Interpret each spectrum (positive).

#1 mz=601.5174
[95.0852,19.1] <C7H11+>, [109.1009,15.1] <C8H13+>, [121.1010,11.3] <C9H13+>, [123.1166,8.9] <C9H15+>, [135.1167,10.0] <C10H15+>,
[263.2368,12.4] <C18H31O+>, [265.2523,7.3] <C18H33O+>, [527.4821,9.1] <C36H63O2+ (C3H6O2 lost)>, [545.4929,13.6] <C36H65O3+ (C3H4O lost)>, [601.5186,100.0] <precursor>
Annotation: Tentative composition C39H69O4+. Estimated probability 0.85. It comes off at 22.4 min.

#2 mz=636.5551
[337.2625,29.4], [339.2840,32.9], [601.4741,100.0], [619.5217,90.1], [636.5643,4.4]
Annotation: Tentative composition C39H74NO5+. Much of the strong signal is not assigned to this ion. It comes off at 22.5 min.

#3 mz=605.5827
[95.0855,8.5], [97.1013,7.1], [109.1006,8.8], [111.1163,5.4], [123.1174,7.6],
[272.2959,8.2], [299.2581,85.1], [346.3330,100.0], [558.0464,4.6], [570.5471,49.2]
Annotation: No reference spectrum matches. Formula: undetermined. Precursor loses H2O + NH3 to 570.5471. Small ions: 111.1163 C8H15+, 109.1006 C8H13+, 97.1013 C7H13+, 95.0855 C7H11+. It comes off at 22.6 min.

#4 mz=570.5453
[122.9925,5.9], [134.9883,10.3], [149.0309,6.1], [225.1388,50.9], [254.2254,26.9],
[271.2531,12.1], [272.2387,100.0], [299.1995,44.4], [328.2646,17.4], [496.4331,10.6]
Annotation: Tentative composition C35H72NO4+. This scan alone may not settle the call. It comes off at 22.6 min.

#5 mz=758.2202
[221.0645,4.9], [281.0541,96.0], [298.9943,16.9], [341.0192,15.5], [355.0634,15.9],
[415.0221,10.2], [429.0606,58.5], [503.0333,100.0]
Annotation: Reads as siloxane background ion. This scan alone may not settle the call. Estimated probability 0.93. It comes off at 22.7 min.

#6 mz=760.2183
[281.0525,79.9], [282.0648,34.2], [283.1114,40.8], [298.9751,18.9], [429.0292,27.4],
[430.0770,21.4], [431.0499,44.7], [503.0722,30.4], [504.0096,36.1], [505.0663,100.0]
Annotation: Reads as siloxane background ion. This scan alone may not settle the call. Estimated probability 0.93. It comes off at 22.7 min.

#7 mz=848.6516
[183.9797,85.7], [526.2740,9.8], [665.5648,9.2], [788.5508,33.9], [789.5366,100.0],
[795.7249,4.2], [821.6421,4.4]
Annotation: Tentative composition C50H91NO7P+. This scan alone may not settle the call. Much of the strong signal is not assigned to this ion. It comes off at 22.8 min.

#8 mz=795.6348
[146.9816,13.2] <C2H5NaO4P+>, [262.2527,5.9] <C18H32N+>, [612.5685,100.0], [736.5603,35.4] <C41H80NNaO6P+ (C3H9N lost)>
Annotation: C44H89N2NaO6P+; most likely C44H89N2O6P as [M+Na]+. No structure assigned. Class: Sphingolipids. Estimated probability 0.76. It comes off at 22.8 min.

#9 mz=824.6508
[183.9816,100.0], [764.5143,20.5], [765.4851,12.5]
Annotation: Tentative composition C48H91NO7P+. This scan alone may not settle the call. Much of the strong signal is not assigned to this ion. It comes off at 22.9 min.

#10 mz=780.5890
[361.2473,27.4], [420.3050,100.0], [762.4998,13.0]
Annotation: Tentative composition C45H83NO7P+. This scan alone may not settle the call. It comes off at 23.0 min.

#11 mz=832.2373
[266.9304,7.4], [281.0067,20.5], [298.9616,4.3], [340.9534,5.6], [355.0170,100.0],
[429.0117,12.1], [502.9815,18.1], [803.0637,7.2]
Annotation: Reads as siloxane background ion. This scan alone may not settle the call. Estimated probability 0.93. It comes off at 23.4 min.

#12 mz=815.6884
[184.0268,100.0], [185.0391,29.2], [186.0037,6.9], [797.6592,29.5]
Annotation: Tentative composition C47H94N2O6P+. What was isolated is the M+2 isotope of that ion. It comes off at 23.4 min.

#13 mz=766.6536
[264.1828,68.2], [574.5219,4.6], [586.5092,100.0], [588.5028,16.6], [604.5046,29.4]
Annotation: The ion is C46H88NO7+. This scan alone may not settle the call. It comes off at 23.5 min.

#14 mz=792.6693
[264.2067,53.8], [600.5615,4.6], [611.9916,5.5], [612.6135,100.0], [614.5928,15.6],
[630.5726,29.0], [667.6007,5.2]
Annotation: Tentative composition C48H90NO7+. It comes off at 23.5 min.

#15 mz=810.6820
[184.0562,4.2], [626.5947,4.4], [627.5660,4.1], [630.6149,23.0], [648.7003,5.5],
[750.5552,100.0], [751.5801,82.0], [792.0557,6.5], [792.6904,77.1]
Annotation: Tentative composition C48H92NO8+. This scan alone may not settle the call. Much of the strong signal is not assigned to this ion. It comes off at 23.5 min.

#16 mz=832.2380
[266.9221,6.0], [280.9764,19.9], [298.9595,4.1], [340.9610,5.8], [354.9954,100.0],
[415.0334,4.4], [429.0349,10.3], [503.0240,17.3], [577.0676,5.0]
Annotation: Reads as siloxane background ion. This scan alone may not settle the call. Estimated probability 0.93. It comes off at 23.5 min.

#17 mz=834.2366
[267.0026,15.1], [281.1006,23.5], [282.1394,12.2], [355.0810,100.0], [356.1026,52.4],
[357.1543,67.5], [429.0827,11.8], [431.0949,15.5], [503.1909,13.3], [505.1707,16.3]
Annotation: Reads as siloxane background ion. This scan alone may not settle the call. Estimated probability 0.93. It comes off at 23.5 min.

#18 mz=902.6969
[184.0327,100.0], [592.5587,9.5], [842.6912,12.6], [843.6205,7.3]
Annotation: Tentative composition C54H97NO7P+. This scan alone may not settle the call. It comes off at 23.6 min.

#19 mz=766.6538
[264.2294,60.9], [574.5406,4.2] <C34H72NO5+>, [586.5392,100.0] <C35H72NO5+>, [588.5770,16.1], [604.5496,27.7] <C35H74NO6+>,
[641.5918,5.8]
Annotation: C46H88NO7+; most likely C46H89NO8 as [M+H-H2O]+. No structure assigned. This scan alone may not settle the call. Estimated probability 0.92. It comes off at 23.6 min.

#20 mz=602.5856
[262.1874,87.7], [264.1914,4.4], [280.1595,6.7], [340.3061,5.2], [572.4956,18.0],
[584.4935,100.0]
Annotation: The ion is C40H76NO2+. This scan alone may not settle the call. Much of the strong signal is not assigned to this ion. It comes off at 23.7 min.

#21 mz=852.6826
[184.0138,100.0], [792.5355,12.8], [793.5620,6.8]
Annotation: Tentative composition C50H95NO7P+. This scan alone may not settle the call. Estimated probability 0.79. It comes off at 23.9 min.

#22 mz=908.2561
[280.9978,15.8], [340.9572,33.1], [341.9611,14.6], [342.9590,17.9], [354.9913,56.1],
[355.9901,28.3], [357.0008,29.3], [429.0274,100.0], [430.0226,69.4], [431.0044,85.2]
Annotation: Reads as siloxane background ion. This scan alone may not settle the call. Estimated probability 0.93. It comes off at 24.0 min.

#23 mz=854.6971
[184.0147,100.0] <C7H7NO3P+>, [795.5405,7.0]
Annotation: Likely the lipid PC O-42:3 (C50H96NO7P, [M+H]+). This scan alone may not settle the call. Estimated probability 0.75. It comes off at 24.1 min.

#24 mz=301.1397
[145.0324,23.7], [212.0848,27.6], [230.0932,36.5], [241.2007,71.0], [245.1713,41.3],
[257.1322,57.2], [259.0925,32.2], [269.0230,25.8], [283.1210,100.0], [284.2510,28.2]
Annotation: The ion is C16H22NaO4+. This ion alone may not settle the call. It comes off at 24.1 min.

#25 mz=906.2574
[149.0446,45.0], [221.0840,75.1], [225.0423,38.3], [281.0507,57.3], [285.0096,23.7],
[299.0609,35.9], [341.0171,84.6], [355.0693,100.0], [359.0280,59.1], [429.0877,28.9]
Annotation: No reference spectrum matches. Formula: undetermined. Small ions: 149.0446 C5H9O5+. It comes off at 24.1 min.

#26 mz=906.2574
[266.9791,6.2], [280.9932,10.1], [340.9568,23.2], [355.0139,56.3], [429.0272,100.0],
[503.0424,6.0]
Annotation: Reads as siloxane background ion. This scan alone may not settle the call. Estimated probability 0.93. It comes off at 24.1 min.

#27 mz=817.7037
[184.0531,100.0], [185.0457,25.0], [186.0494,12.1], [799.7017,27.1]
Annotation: Tentative composition C47H96N2O6P+. What was isolated is the M+2 isotope of that ion. It comes off at 24.2 min.

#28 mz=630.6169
[252.2684,11.9] <C17H34N+>, [264.2683,100.0] <C18H34N+>, [282.2789,19.9] <C18H36NO+>
Annotation: A weak lead: Cer 42:2;O2, C42H81NO3, [M+H-H2O]+. Estimated probability 0.67. It comes off at 24.4 min.

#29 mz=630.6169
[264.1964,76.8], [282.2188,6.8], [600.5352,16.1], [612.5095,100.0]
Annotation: The ion is C42H80NO2+. This scan alone may not settle the call. Much of the strong signal is not assigned to this ion. It comes off at 24.4 min.

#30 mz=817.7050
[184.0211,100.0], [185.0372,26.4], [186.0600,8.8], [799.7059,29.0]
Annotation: Tentative composition C47H96N2O6P+. What was isolated is the M+2 isotope of that ion. It comes off at 24.4 min.

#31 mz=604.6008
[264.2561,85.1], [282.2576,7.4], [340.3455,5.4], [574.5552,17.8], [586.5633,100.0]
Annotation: The ion is C40H78NO2+. This scan alone may not settle the call. It comes off at 24.4 min.

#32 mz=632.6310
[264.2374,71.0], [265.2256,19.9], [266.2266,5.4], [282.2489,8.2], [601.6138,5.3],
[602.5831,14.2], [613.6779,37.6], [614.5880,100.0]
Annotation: The ion is C42H82NO2+. This scan alone may not settle the call. Much of the strong signal is not assigned to this ion. It comes off at 24.4 min.

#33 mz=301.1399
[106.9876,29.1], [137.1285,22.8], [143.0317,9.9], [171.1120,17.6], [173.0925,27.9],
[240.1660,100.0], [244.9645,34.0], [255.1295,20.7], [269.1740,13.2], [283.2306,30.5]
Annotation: The ion is C16H22NaO4+. This ion alone may not settle the call. It comes off at 24.5 min.

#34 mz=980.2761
[266.8835,9.0], [280.9540,69.9], [298.8977,13.5], [324.9873,6.9] <C5H9O16+>, [340.9374,36.5],
[354.9645,51.5] <C8H5NO15+•>, [358.8670,6.5], [414.9995,13.7] <C11H11O17+>, [428.9539,100.0], [502.9891,78.9]
Annotation: C45H51NNaO22+; most likely C45H51NO22 as [M+Na]+. No structure assigned. This scan alone may not settle the call. Estimated probability 0.80. It comes off at 24.5 min.

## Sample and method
Organism: Homo sapiens
Instrument: LTQ Velos ETD
Material: blood plasma
Clinical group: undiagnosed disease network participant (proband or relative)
Method: LC-MS/MS lipidomics positive mode
Title: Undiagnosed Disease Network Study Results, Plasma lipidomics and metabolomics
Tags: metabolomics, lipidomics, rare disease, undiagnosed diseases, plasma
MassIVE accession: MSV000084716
